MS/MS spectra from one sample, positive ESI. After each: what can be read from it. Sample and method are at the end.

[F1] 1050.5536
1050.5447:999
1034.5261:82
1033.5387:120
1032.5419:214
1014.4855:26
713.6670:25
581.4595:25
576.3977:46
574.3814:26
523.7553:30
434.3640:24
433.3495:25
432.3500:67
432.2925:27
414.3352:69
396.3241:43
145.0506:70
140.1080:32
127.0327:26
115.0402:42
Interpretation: Tentatively Lycoperoside H, CC1CNC2C(C)C3C(CC4C5CCC6CC(OC7OC(CO)C(OC8OC(CO)C(O)C(OC9OCC(O)C(O)C9O)C8OC8OC(CO)C(O)C(O)C8O)C(O)C7O)CCC6(C)C5CCC43C)OC2(O)C1 or a related isomer (C50H83NO22, [M+H]+). Elutes at 154 s.
Peak formulas, by exact mass: 396.3241: C27H42NO+ | 414.3352: C27H44NO2+ | 432.2925: C22H42NO7+ | 433.3495: C24H49O6+ | 434.3640: C27H48NO3+ | 581.4595: C31H65O9+ | 1032.5419: C50H82NO21+ (H2O lost) | 1033.5387: C50H83NO21+• | 1034.5261: C50H82O22+• | 1050.5447: C50H84NO22+ precursor
Structure candidates for C50H83NO22 [M+H]+, most likely first: Lycoperoside H, CC1CNC2C(C)C3C(CC4C5CCC6CC(OC7OC(CO)C(OC8OC(CO)C(O)C(OC9OCC(O)C(O)C9O)C8OC8OC(CO)C(O)C(O)C8O)C(O)C7O)CCC6(C)C5CCC43C)OC2(O)C1: 34% | other: 66%

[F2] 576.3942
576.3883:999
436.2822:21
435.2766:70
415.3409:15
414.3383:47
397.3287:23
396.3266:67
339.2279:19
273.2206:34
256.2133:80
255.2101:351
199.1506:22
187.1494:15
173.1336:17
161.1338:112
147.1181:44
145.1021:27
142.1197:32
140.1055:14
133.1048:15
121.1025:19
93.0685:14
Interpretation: Ion C33H54NO7+, likely [M+H]+ of C33H53NO7; structure open. This scan alone may not settle the call. Elutes at 167 s.
Peak formulas, by exact mass: 255.2101: C19H27+ | 273.2206: C19H29O+ | 396.3266: C27H42NO+ (C6H12O6 lost) | 414.3383: C27H44NO2+ (C6H10O5 lost) | 576.3883: C33H54NO7+ precursor

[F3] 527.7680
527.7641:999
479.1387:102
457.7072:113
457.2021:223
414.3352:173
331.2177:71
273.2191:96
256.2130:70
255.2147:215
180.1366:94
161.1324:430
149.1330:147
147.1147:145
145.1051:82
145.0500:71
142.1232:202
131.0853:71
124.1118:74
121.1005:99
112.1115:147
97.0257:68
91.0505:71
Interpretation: Small ions: 161.1324 C12H17+, 149.1330 C11H17+, 142.1232 C8H16NO+, 131.0853 C10H11+, 124.1118 C8H14N+, 121.1005 C9H13+, 112.1115 C7H14N+. Elutes at 168 s.

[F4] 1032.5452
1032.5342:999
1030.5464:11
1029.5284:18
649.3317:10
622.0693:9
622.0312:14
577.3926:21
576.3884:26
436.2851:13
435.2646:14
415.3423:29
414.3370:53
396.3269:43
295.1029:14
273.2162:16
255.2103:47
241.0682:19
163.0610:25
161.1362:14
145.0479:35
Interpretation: Ion C50H82NO21+, likely [M+H]+ of C50H81NO21; structure open. Class: Steroids and steroid derivatives. This scan alone may not settle the call. Elutes at 168 s.
Peak formulas, by exact mass: 255.2103: C19H27+ | 295.1029: C11H19O9+ | 396.3269: C27H42NO+ | 414.3370: C27H44NO2+ | 415.3423: C24H47O5+ | 436.2851: C28H38NO3+ | 576.3884: C33H54NO7+ | 577.3926: C30H57O10+ | 649.3317: C30H51NO14+• | 1032.5342: C50H82NO21+ precursor
Structure candidates for C50H81NO21 [M+H]+, most likely first: CC1CCC2(C)C(=NC1)OC1CC3C4CCC5CC(OC6OC(CO)C(OC7OC(CO)C(O)C(OC8OCC(O)C(O)C8O)C7OC7OC(CO)C(O)C(O)C7O)C(O)C6O)CCC5(C)C4CCC3(C)C12: 6% | CC1CCC2=[N+](C1)C1([O-])CC3C4CCC5CC(OC6OC(CO)C(OC7OC(CO)C(O)C(OC8OCC(O)C(O)C8O)C7OC7OC(CO)C(O)C(O)C7O)C(O)C6O)CCC5(C)C4CCC3(C)C1C2C: 5% | other: 89%

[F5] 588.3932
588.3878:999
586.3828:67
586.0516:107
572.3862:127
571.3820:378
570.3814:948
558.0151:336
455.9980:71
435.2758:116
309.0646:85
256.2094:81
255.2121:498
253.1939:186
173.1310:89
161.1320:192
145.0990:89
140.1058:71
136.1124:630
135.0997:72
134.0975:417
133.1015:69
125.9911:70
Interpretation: Small ions: 161.1320 C12H17+, 136.1124 C9H14N+, 133.1015 C10H13+. Elutes at 171 s.

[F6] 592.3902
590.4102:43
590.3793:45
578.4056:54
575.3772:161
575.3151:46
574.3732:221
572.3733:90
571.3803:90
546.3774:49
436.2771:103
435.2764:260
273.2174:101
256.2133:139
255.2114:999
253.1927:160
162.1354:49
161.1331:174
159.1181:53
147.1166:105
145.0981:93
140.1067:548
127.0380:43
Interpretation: Ion C33H54NO8+, likely [M+H]+ of C33H53NO8; structure open. Class: Steroids and steroid derivatives. This scan alone may not settle the call. Elutes at 172 s.
Peak formulas, by exact mass: 127.0380: C6H7O3+ | 140.1067: C8H14NO+ | 147.1166: C11H15+ | 161.1331: C12H17+ | 255.2114: C19H27+ | 546.3774: C32H52NO6+ (CH2O2 lost) | 574.3732: C33H52NO7+ (H2O lost)
Structure candidates for C33H53NO8 [M+H]+, most likely first: CC1CNC2(OC3CC4C5CCC6CC(OC7OC(CO)C(O)C(O)C7O)CCC6(C)C5CCC4(C)C3C2C)C(=O)C1 (in silico): 13% | other: 87%

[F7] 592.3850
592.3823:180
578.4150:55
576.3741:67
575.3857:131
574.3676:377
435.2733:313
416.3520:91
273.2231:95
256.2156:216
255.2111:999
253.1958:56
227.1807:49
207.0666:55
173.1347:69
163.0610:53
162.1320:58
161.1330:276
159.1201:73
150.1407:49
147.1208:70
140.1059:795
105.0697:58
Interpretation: Ion C33H54NO8+, likely [M+H]+ of C33H53NO8; structure open. Elutes at 173 s.
Peak formulas, by exact mass: 105.0697: C8H9+ | 140.1059: C8H14NO+ | 161.1330: C12H17+ | 253.1958: C19H25+ | 255.2111: C19H27+ | 416.3520: C27H46NO2+ (C6H8O6 lost) | 435.2733: C25H39O6+ (C8H15NO2 lost) | 592.3823: C33H54NO8+ precursor
Structure candidates for C33H53NO8 [M+H]+, most likely first: CC1CNC2(OC3CC4C5CCC6CC(OC7OC(CO)C(O)C(O)C7O)CCC6(C)C5CCC4(C)C3C2C)C(=O)C1 (in silico): 11% | CC1CN=C(C(C)C2CCC3C4CC(O)C5CC(OC6OC(CO)C(O)C(O)C6O)CCC5(C)C4CCC23C)CC1=O (in silico): 4% | other: 85%

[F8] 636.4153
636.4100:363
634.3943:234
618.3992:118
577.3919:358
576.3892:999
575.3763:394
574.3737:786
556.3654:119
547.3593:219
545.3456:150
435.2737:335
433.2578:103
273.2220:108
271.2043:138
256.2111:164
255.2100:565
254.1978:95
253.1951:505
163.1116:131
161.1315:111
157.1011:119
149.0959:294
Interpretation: Ion C35H58NO9+, likely [M+H]+ of C35H57NO9; structure open. Elutes at 181 s.
Peak formulas, by exact mass: 149.0959: C10H13O+ | 157.1011: C12H13+ | 161.1315: C12H17+ | 163.1116: C11H15O+ | 253.1951: C19H25+ | 255.2100: C19H27+ | 271.2043: C19H27O+ | 273.2220: C19H29O+ | 433.2578: C25H37O6+ | 435.2737: C25H39O6+ | 545.3456: C32H49O7+ (C3H9NO2 lost) | 547.3593: C32H51O7+ (C3H7NO2 lost) | 556.3654: C33H50NO6+ (C2H8O3 lost) | 574.3737: C33H52NO7+ (C2H6O2 lost) | 576.3892: C33H54NO7+ (C2H4O2 lost) | 618.3992: C35H56NO8+ (H2O lost) | 636.4100: C35H58NO9+ precursor
Structure candidates for C35H57NO9 [M+H]+, most likely first: CC(=O)OC1CC(C)CNC12OC1CC3C4CCC5CC(OC6OC(CO)C(O)C(O)C6O)CCC5(C)C4CCC3(C)C1C2C (in silico): 9% | CC(=O)OC1CC2C3CC=C4CC(OC5OC(CO)C(O)C(O)C5O)CCC4(C)C3CCC2(C)C1C(C)(O)C1CCC(C)CN1 (in silico): 6% | other: 85%

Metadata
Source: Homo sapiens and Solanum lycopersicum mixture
MS platform: maXis
Run details: serum percent: 50; extract: 70/30 methanol/water, SPE Oasis HLB; material: mixture of human serum (NIST SRM 1950), human fecal extracts and tomato seedling extract
Title: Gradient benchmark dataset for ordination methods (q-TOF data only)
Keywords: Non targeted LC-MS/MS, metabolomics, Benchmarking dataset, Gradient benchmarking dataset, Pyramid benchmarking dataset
